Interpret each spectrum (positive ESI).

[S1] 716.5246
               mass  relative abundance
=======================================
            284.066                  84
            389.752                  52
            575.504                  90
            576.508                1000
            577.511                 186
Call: Tentative composition C39H75NO8P+. RT = 26.3 min

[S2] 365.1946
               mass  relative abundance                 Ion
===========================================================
            101.938                  46
            139.153                  54
            193.088                  47
            218.008                  46
            234.261                  52
            284.067                 187
            309.132                1000 C14H22NaO6+ loss of C4H8
            310.133                  69
            314.955                  49
            349.268                  55
Call: Tentative composition C18H30NaO6+. A better scan would help confirm this. Confidence 0.79. RT = 26.7 min.
Ranked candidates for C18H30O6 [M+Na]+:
tributyl (Z)-prop-1-ene-1,2,3-tricarboxylate, CCCCOC(=O)C=C(CC(=O)OCCCC)C(=O)OCCCC (8%)
tris(2-methylpropyl) (E)-prop-1-ene-1,2,3-tricarboxylate, CC(C)COC(=O)C=C(CC(=O)OCC(C)C)C(=O)OCC(C)C (3%)
other (89%)

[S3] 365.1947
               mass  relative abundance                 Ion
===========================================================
             91.874                  50
            125.908                  42
            133.064                  42         C7H10NaO+
            205.234                  44
            250.097                  40
            284.067                 147
            309.132                1000 C14H22NaO6+ loss of C4H8
            310.135                  92
            335.170                  48
Call: Likely formula C18H30O6 ([M+Na]+, ion C18H30NaO6+). A better scan would help confirm this. Confidence 0.70. RT = 26.8 min.
Ranked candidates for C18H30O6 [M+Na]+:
tributyl (Z)-prop-1-ene-1,2,3-tricarboxylate, CCCCOC(=O)C=C(CC(=O)OCCCC)C(=O)OCCCC (24%)
tris(2-methylpropyl) (E)-prop-1-ene-1,2,3-tricarboxylate, CC(C)COC(=O)C=C(CC(=O)OCC(C)C)C(=O)OCC(C)C (12%)
other (64%)

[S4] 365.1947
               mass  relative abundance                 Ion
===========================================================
             97.004                  62
            125.040                  61
            156.976                  61
            177.123                  65
            284.067                 239
            309.132                1000 C14H22NaO6+ loss of C4H8
            311.666                  62
            333.152                  60
            335.175                  68
            355.011                  64
Call: Likely formula C18H30O6 ([M+Na]+, ion C18H30NaO6+). A better scan would help confirm this. Confidence 0.90. RT = 26.8 min.
Ranked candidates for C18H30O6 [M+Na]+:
tributyl (Z)-prop-1-ene-1,2,3-tricarboxylate, CCCCOC(=O)C=C(CC(=O)OCCCC)C(=O)OCCCC (26%)
tris(2-methylpropyl) (E)-prop-1-ene-1,2,3-tricarboxylate, CC(C)COC(=O)C=C(CC(=O)OCC(C)C)C(=O)OCC(C)C (6%)
tributyl cyclopropane-1,2,3-tricarboxylate, CCCCOC(=O)C1C(C(=O)OCCCC)C1C(=O)OCCCC (6%)
tris(2-methylpropyl) cyclopropane-1,2,3-tricarboxylate, CC(C)COC(=O)C1C(C(=O)OCC(C)C)C1C(=O)OCC(C)C (3%)
other (59%)

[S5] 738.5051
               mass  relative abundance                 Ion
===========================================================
            284.067                 157
            389.745                 101
            389.772                  48
            427.011                  51
            575.503                 130
            597.487                1000
            598.489                 362
            646.052                  78
            695.464                 750 C37H69NaO8P+ loss of C2H5N
            696.467                 236
Call: Likely formula C39H74NO8P ([M+Na]+, ion C39H74NNaO8P+). Class: Glycerophospholipids. Confidence 0.86. RT = 28.2 min

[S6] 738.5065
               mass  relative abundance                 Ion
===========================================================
            284.067                 130
            389.795                 111
            418.667                  59
            575.506                 122         C37H67O4+
            597.487                1000       C37H66NaO4+
            598.490                 432
            615.498                  62       C37H68NaO5+
            645.990                  92
            695.464                 737 C37H69NaO8P+ loss of C2H5N
            696.466                 251
Call: Likely formula C39H74NO8P ([M+Na]+, ion C39H74NNaO8P+). Class: Glycerophospholipids. Confidence 0.86. RT = 28.2 min

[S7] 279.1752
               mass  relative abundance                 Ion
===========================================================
             67.089                  64
             69.093                  61
             89.947                  63
            133.066                1000            C9H9O+
            198.955                  59
            219.124                  59
            242.084                  59
            249.993                  66
            257.318                  59
            265.904                  69
Call: Tentative composition C20H23O+. A better scan would help confirm this. Confidence 0.82. RT = 28.3 min

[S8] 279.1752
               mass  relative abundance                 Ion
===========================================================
             89.948                  48
            133.065                1000            C9H9O+
            134.069                  43
Call: Tentative composition C20H23O+. A better scan would help confirm this. Confidence 0.82. RT = 28.6 min

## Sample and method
Study organism: Actinobacteria
Preparation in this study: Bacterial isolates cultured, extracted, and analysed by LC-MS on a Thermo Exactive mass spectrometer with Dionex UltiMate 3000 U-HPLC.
Title: Awakening ancient polar Actinobacteria: diversity, evolution and specialized metabolite potential
